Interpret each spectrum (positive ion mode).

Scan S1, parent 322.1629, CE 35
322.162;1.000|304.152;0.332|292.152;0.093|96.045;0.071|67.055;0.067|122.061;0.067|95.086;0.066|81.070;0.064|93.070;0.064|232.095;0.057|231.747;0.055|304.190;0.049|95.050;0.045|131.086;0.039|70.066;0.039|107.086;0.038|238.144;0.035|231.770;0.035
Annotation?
Mass differences fit H2O to 304.152, CH2O to 292.152. Low-mass fragments fit 95.086 C7H11+, 95.050 C6H7O+, 93.070 C7H9+, 81.070 C6H9+. No confident formula. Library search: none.

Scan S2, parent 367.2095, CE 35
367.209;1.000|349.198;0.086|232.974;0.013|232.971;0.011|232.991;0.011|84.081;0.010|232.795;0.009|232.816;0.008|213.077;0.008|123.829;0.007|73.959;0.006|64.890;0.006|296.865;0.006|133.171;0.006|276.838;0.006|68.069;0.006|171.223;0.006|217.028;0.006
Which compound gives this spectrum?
Low-mass fragments fit 84.081 C5H10N+. No confident formula. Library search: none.

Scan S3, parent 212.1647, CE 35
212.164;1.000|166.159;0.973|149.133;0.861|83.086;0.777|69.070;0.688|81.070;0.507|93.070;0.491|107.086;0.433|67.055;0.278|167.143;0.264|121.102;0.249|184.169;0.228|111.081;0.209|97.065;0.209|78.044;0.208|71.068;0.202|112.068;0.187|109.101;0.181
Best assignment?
Ion formula probably C12H22NO2+. This spectrum alone may not be enough to confirm it.
Peaks: m/z 212.164 precursor; m/z 184.169 C11H22NO+ (loss of CO); m/z 167.143 C11H19O+ (loss of CH3NO); m/z 166.159 C11H20N+ (loss of CH2O2); m/z 149.133 C11H17+ (loss of CH5NO2); m/z 121.102 C9H13+ (loss of C3H9NO2); m/z 111.081 C7H11O+ (loss of C5H11NO); m/z 109.101 C8H13+ (loss of C4H9NO2); m/z 107.086 C8H11+ (loss of C4H11NO2); m/z 97.065 C6H9O+ (loss of C6H13NO); m/z 93.070 C7H9+ (loss of C5H13NO2); m/z 83.086 C6H11+ (loss of C6H11NO2); m/z 81.070 C6H9+ (loss of C6H13NO2); m/z 69.070 C5H9+ (loss of C7H13NO2); m/z 67.055 C5H7+ (loss of C7H15NO2)

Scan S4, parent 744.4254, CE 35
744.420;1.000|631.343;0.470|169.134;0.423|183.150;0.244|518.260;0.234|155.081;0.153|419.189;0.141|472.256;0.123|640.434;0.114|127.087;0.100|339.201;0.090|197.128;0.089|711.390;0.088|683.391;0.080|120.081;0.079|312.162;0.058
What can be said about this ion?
Low-mass fragments fit 169.134 C9H17N2O+, 155.081 C7H11N2O2+, 127.087 C6H11N2O+, 120.081 C8H10N+. No confident formula. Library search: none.

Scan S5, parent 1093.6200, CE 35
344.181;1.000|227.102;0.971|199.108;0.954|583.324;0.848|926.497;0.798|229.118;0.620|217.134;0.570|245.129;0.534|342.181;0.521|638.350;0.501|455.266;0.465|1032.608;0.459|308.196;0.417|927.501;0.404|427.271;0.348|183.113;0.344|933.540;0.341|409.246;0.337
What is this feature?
No confident formula. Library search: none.

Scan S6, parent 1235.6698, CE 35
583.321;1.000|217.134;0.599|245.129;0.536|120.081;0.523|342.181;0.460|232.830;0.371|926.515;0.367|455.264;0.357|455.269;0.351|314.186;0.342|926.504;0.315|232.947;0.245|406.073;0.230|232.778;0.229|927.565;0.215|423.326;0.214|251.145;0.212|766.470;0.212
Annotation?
Low-mass fragments fit 120.081 C8H10N+. No confident formula. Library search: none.

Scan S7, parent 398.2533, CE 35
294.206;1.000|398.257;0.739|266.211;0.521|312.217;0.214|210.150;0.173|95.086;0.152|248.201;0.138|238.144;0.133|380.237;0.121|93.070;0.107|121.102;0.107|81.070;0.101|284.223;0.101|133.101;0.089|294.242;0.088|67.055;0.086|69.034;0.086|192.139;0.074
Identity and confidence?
Mass differences fit C5H8O4 to 266.211. Ranked ion formulas (unconfirmed): C21H36NO6+ (71% of fragment height). If C21H36NO6+: assigned ions: 312.217 C17H30NO4+, 294.206 C17H28NO3+, 284.223 C16H30NO3+, 266.211 C16H28NO2+, 248.201 C16H26NO+, 238.144 C13H20NO3+, 210.150 C12H20NO2+, 192.139 C12H18NO+, 133.101 C10H13+, 121.102 C9H13+, 95.086 C7H11+, 93.070 C7H9+, 81.070 C6H9+, 69.034 C4H5O+, 67.055 C5H7+. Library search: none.

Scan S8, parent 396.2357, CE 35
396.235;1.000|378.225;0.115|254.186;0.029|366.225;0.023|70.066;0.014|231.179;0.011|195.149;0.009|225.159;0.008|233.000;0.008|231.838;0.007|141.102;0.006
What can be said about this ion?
Mass differences fit CH2O to 366.225. Low-mass fragments fit 141.102 C7H13N2O+. Ranked ion formulas (unconfirmed): C17H30N7O4+ (70% of fragment height); C19H35NNaO6+ (50% of fragment height). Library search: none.

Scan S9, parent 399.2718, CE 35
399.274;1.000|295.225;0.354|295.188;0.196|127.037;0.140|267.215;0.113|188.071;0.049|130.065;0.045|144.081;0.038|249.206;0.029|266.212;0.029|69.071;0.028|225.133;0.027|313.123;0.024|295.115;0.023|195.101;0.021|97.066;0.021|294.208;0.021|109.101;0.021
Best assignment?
Low-mass fragments fit 144.081 C10H10N+, 130.065 C9H8N+, 109.101 C8H13+. No confident formula. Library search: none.

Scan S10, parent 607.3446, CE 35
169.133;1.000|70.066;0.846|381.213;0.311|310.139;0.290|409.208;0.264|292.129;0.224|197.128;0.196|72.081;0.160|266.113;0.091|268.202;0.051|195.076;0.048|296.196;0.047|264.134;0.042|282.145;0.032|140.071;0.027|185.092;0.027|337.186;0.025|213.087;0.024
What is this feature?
Ion formula probably C29H47N6O8+.
Peaks: m/z 409.208 C19H29N4O6+ (loss of C10H18N2O2); m/z 381.213 C18H29N4O5+; m/z 296.196 C15H26N3O3+; m/z 292.129 C14H18N3O4+; m/z 268.202 C14H26N3O2+; m/z 266.113 C12H16N3O4+; m/z 264.134 C13H18N3O3+; m/z 197.128 C10H17N2O2+; m/z 195.076 C9H11N2O3+; m/z 169.133 C9H17N2O+; m/z 72.081 C4H10N+; m/z 70.066 C4H8N+

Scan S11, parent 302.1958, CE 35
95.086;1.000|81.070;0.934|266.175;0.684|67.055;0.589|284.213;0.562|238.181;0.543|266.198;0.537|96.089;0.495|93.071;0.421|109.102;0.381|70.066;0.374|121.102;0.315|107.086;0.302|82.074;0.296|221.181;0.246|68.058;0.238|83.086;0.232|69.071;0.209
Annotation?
Ion formula probably C15H28NO5+.
Peaks: m/z 266.175 C15H24NO3+ (loss of 2 H2O); m/z 238.181 C14H24NO2+ (loss of CH2O2 + H2O); m/z 121.102 C9H13+ (loss of C6H15NO5); m/z 109.102 C8H13+ (loss of C7H15NO5); m/z 107.086 C8H11+ (loss of C7H17NO5); m/z 95.086 C7H11+; m/z 93.071 C7H9+; m/z 83.086 C6H11+; m/z 81.070 C6H9+; m/z 70.066 C4H8N+; m/z 69.071 C5H9+; m/z 67.055 C5H7+

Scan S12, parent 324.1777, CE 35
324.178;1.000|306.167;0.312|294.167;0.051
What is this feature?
Ion formula probably C15H27NNaO5+. Another ion of the same compound would help confirm this.
Peaks: m/z 324.178 precursor; m/z 306.167 C15H25NNaO4+ (loss of H2O); m/z 294.167 C14H25NNaO4+ (loss of CH2O)

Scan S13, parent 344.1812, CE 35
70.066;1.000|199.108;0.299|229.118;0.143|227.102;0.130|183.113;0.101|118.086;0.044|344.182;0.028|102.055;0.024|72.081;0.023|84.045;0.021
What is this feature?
Likely Pro-Glu-Val, CC(C)C(NC(=O)C(CCC(=O)O)NC(=O)C1CCCN1)C(=O)O or a close isomer (C15H25N3O6, [M+H]+). Likely class: Carboxylic acids and derivatives.
Peaks: m/z 344.182 precursor; m/z 229.118 C10H17N2O4+ (loss of C5H9NO2); m/z 227.102 C10H15N2O4+ (loss of C5H11NO2); m/z 199.108 C9H15N2O3+ (loss of C6H11NO3); m/z 183.113 C9H15N2O2+ (loss of C6H11NO4); m/z 118.086 C5H12NO2+; m/z 70.066 C4H8N+
Chance of each structure for C15H25N3O6 [M+H]+: Pro-Glu-Val, CC(C)C(NC(=O)C(CCC(=O)O)NC(=O)C1CCCN1)C(=O)O: 0.77; none of these: 0.23

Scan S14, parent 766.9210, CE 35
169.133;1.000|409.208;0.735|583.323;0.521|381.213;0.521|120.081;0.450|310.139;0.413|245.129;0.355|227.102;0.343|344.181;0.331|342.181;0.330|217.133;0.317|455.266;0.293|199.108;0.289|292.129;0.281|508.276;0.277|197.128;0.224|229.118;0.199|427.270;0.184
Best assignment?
Low-mass fragments fit 169.133 C9H17N2O+, 120.081 C8H10N+. No confident formula. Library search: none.

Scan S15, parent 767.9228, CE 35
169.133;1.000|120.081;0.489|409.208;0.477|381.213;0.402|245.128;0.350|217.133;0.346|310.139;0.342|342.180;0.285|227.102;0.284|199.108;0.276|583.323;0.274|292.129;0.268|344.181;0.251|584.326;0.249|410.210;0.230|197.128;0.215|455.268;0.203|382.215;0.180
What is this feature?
Low-mass fragments fit 169.133 C9H17N2O+, 120.081 C8H10N+. No confident formula. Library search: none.

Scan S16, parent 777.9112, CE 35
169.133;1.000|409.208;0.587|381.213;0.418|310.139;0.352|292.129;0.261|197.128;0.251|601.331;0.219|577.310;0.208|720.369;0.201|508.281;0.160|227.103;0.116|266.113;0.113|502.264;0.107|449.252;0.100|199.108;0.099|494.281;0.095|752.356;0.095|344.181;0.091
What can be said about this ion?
Low-mass fragments fit 169.133 C9H17N2O+. No confident formula. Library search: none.

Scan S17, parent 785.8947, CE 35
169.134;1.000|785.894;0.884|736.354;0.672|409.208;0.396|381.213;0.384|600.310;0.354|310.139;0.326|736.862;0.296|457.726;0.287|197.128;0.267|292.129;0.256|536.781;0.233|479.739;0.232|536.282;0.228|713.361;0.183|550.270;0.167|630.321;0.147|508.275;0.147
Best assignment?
Low-mass fragments fit 169.134 C9H17N2O+. No confident formula. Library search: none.

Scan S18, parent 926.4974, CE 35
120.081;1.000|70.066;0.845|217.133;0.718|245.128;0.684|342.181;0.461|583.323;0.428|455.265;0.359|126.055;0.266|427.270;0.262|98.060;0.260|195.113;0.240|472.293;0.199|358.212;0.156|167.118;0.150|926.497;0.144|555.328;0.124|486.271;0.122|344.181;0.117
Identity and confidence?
[M+H]+ of C45H67N9O12; a weak lead is CCC(C)C(NC(=O)C(Cc1ccccc1)NC(=O)C1CCCN1C(=O)C1CCCN1C(=O)C(N)C(C)C)C(=O)NC(CCC(N)=O)C(=O)N1CCCC1C(=O)NC(CCC(=O)O)C(=O)O or something close to it. Likely class: Polypeptides.
Peaks: m/z 926.497 precursor; m/z 358.212 C20H28N3O3+; m/z 245.128 C14H17N2O2+; m/z 217.133 C13H17N2O+; m/z 195.113 C10H15N2O2+; m/z 167.118 C9H15N2O+; m/z 126.055 C6H8NO2+; m/z 120.081 C8H10N+; m/z 98.060 C5H8NO+; m/z 70.066 C4H8N+

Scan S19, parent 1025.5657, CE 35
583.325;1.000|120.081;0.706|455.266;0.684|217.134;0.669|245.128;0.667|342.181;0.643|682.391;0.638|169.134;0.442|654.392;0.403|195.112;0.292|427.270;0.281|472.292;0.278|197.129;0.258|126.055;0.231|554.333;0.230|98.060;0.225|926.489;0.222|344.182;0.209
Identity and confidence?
Ion formula probably C50H77N10O13+.
Peaks: m/z 926.489 C46H68N7O13+ (loss of C4H9N3); m/z 427.270 C23H39O7+; m/z 344.182 C15H26N3O6+; m/z 342.181 C19H24N3O3+; m/z 245.128 C14H17N2O2+; m/z 217.134 C13H17N2O+; m/z 197.129 C10H17N2O2+; m/z 195.112 C10H15N2O2+; m/z 169.134 C9H17N2O+; m/z 126.055 C6H8NO2+; m/z 120.081 C8H10N+; m/z 98.060 C5H8NO+

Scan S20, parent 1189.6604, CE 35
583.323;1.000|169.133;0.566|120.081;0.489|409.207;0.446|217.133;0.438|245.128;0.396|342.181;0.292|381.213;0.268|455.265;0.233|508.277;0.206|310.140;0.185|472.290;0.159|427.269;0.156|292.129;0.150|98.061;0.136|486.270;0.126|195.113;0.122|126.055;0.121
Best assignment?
Low-mass fragments fit 169.133 C9H17N2O+, 126.055 C6H8NO2+, 120.081 C8H10N+, 98.061 C5H8NO+. No confident formula. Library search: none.

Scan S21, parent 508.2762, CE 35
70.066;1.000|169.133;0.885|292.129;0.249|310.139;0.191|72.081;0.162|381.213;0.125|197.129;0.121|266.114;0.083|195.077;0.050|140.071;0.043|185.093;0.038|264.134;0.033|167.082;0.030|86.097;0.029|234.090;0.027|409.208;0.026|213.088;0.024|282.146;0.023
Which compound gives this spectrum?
Ion C24H38N5O7+, likely [M+H]+ of C24H37N5O7; structure open.
Peaks: m/z 381.213 C18H29N4O5+ (loss of C6H9NO2); m/z 310.139 C14H20N3O5+ (loss of C10H18N2O2); m/z 292.129 C14H18N3O4+; m/z 266.114 C12H16N3O4+; m/z 197.129 C10H17N2O2+; m/z 195.077 C9H11N2O3+; m/z 169.133 C9H17N2O+; m/z 140.071 C7H10NO2+; m/z 72.081 C4H10N+; m/z 70.066 C4H8N+

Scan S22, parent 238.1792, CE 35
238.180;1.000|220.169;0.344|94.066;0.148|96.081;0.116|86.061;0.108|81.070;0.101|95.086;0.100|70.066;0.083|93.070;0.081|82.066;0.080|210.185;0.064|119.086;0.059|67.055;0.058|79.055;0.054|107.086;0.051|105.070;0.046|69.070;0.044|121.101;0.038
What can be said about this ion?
Ion formula probably C14H24NO2+. This spectrum alone may not be enough to confirm it.
Peaks: m/z 238.180 precursor; m/z 220.169 C14H22NO+ (loss of H2O); m/z 210.185 C13H24NO+ (loss of CO); m/z 121.101 C9H13+ (loss of C5H11NO2); m/z 119.086 C9H11+ (loss of C5H13NO2); m/z 107.086 C8H11+ (loss of C6H13NO2); m/z 105.070 C8H9+ (loss of C6H15NO2); m/z 96.081 C6H10N+ (loss of C8H14O2); m/z 95.086 C7H11+ (loss of C7H13NO2); m/z 94.066 C6H8N+ (loss of C8H16O2); m/z 93.070 C7H9+ (loss of C7H15NO2); m/z 86.061 C4H8NO+ (loss of C10H16O); m/z 82.066 C5H8N+ (loss of C9H16O2); m/z 81.070 C6H9+ (loss of C8H15NO2); m/z 79.055 C6H7+ (loss of C8H17NO2); m/z 70.066 C4H8N+ (loss of C10H16O2); m/z 69.070 C5H9+ (loss of C9H15NO2); m/z 67.055 C5H7+ (loss of C9H17NO2)

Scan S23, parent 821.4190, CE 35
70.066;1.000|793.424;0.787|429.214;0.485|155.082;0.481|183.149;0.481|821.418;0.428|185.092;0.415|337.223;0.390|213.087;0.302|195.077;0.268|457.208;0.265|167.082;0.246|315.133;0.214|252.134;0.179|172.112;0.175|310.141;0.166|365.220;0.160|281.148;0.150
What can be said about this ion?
Ion C41H57N8O10+, likely [M+H]+ of C41H56N8O10; structure open. Likely class: Carboxylic acids and derivatives.
Peaks: m/z 821.418 precursor; m/z 793.424 C40H57N8O9+ (loss of CO); m/z 365.220 C19H25N8+; m/z 337.223 C16H33O7+; m/z 315.133 C13H15N8O2+; m/z 281.148 C10H17N8O2+; m/z 252.134 C12H18N3O3+; m/z 213.087 C9H13N2O4+; m/z 195.077 C9H11N2O3+; m/z 185.092 C8H13N2O3+; m/z 183.149 C10H19N2O+; m/z 172.112 C12H14N+; m/z 167.082 C8H11N2O2+; m/z 155.082 C7H11N2O2+; m/z 70.066 C4H8N+

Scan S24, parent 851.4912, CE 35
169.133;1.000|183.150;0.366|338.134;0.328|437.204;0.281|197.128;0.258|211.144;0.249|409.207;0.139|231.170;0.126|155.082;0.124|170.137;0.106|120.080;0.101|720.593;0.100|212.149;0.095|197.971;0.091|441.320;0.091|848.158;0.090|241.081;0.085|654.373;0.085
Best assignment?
Low-mass fragments fit 169.133 C9H17N2O+, 155.082 C7H11N2O2+. No confident formula. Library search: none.

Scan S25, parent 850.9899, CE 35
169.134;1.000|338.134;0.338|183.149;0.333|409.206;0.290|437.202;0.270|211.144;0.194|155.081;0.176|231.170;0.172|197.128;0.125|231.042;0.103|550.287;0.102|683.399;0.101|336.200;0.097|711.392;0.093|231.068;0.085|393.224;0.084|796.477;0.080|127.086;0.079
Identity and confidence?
Low-mass fragments fit 169.134 C9H17N2O+, 155.081 C7H11N2O2+, 127.086 C6H11N2O+. No confident formula. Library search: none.
